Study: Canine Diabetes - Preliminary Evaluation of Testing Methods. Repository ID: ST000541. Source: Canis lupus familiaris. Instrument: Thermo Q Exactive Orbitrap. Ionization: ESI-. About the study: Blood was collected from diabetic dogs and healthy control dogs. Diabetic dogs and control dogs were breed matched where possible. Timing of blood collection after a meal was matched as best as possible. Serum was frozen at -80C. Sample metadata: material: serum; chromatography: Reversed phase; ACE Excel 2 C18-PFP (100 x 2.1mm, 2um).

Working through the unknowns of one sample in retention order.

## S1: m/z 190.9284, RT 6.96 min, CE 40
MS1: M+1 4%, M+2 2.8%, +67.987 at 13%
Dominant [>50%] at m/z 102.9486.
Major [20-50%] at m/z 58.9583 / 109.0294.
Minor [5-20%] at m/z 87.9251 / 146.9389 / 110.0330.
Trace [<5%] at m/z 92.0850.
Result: Reads as inorganic or metal-containing ion. Estimated probability 0.80.

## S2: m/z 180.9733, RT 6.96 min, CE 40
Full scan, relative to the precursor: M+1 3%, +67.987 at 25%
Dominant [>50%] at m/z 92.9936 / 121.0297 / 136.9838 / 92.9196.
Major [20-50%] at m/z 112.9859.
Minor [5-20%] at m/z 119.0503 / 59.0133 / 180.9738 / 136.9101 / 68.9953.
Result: Reads as inorganic or metal-containing ion. Estimated probability 0.80.

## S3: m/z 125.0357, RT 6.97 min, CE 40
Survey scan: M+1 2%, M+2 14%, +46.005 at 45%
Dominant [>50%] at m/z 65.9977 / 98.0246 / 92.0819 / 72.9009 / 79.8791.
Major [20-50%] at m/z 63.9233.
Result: Ion formula probably C5H5N2O2-.

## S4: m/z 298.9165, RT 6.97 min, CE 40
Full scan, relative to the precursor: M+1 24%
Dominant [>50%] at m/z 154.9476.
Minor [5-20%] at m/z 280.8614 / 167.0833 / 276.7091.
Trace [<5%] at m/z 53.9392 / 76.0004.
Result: Reads as inorganic or metal-containing ion. Estimated probability 0.65.

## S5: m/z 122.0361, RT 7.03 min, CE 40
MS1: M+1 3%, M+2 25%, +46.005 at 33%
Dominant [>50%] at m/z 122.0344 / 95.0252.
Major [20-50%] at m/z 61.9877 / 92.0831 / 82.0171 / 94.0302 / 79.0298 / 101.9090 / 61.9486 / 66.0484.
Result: Losses from the precursor: HCN to 95.0252, HNCO to 79.0298.

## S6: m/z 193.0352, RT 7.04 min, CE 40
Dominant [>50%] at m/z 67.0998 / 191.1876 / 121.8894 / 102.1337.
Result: Ion formula probably C6H9O7-. Some main peaks are unassigned, so the spectrum may be mixed. The spectrum may be mixed.

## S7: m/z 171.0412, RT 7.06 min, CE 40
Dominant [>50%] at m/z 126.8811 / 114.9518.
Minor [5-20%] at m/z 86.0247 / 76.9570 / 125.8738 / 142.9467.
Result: Composition C6H7N2O4-; not identified further. Another ion of the same compound would help confirm this. Some main peaks are unassigned, so the spectrum may be mixed. The spectrum may be mixed.

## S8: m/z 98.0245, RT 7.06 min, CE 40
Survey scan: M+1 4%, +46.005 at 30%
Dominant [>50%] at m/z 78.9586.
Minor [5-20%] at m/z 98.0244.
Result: Composition C4H4NO2-; not identified further. Possibly formed in the source. Some main peaks are unassigned, so the spectrum may be mixed.
